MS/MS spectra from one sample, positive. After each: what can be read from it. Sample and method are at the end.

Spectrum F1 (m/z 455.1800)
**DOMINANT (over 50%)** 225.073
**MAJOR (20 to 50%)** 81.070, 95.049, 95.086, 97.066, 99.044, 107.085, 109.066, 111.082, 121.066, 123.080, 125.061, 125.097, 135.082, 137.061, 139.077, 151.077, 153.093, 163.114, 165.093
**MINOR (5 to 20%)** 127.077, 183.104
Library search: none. No formula scored well. Small ions: 127.077 C7H11O2+, 111.082 C7H11O+, 109.066 C7H9O+, 107.085 C8H11+, 97.066 C6H9O+, 95.086 C7H11+, 81.070 C6H9+. It comes off at 3.1 min.

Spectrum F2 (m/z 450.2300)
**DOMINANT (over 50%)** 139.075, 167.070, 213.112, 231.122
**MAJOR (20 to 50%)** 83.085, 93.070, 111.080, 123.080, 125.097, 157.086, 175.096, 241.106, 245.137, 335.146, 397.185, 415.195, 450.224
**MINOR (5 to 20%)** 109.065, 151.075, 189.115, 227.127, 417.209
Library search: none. Candidate ion formulas, none certain: C24H36NO5S+ 0.29. Precursor loses H2O + NH3 to 415.195. Small ions: 93.070 C7H9+, 83.085 C6H11+. It comes off at 3.1 min.

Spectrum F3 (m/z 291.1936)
**DOMINANT (over 50%)** 99.044 [C5H7O2+], 147.117 [C11H15+]
**MAJOR (20 to 50%)** 93.070 [C7H9+], 105.070 [C8H9+], 107.085 [C8H11+], 109.065 [C7H9O+], 109.101 [C8H13+], 119.085 [C9H11+], 133.101 [C10H13+], 135.080, 137.096 [C9H13O+], 145.101 [C11H13+], 173.132 [C13H17+], 215.143 [C15H19O+ loss of C3H8O2], 273.184 [C18H25O2+ loss of H2O]
**MINOR (5 to 20%)** 71.049 [C4H7O+], 95.049 [C6H7O+], 95.085 [C7H11+], 121.101, 123.080, 163.111 [C11H15O+], 197.132 [C15H17+ loss of C3H10O3]
Likely formula C18H26O3 ([M+H]+, ion C18H27O3+). (p = 0.81). It comes off at 3.2 min.

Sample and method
Species: Homo sapiens
Instrument: Q Exactive
Preparation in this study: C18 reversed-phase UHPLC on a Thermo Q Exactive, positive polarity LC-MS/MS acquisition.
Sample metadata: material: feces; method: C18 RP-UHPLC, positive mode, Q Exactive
Study: ONR HumanStudy
